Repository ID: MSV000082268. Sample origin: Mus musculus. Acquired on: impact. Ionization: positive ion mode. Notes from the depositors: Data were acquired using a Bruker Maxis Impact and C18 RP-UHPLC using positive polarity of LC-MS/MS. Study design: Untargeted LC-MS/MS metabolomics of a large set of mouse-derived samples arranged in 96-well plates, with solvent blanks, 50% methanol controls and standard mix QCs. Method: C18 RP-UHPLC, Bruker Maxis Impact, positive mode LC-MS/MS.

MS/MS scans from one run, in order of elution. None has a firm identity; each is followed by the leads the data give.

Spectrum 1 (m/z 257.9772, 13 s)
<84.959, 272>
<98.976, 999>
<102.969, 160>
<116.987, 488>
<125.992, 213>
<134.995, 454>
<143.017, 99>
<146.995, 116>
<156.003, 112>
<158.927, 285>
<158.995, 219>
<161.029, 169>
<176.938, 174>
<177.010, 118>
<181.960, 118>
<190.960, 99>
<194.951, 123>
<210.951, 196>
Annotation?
Likely inorganic or metal-containing ion. (p = 0.65)

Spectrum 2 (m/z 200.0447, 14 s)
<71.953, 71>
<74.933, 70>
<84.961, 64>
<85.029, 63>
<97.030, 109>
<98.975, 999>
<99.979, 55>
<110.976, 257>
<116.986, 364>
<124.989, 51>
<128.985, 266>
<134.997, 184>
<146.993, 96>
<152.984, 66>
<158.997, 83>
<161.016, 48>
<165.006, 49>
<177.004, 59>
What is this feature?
Reads as calcium adduct ion (CaC4H13N2O3Na+). (p = 0.69)

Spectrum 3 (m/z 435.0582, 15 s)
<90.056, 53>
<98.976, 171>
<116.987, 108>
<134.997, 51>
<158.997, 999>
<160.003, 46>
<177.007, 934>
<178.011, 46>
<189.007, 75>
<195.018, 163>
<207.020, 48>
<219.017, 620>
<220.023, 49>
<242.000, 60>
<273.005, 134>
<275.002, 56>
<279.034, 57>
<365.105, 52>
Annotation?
Precursor loses C6H10O5 to 273.005. Fragments with one fitting formula: 90.056 C3H8NO2+.
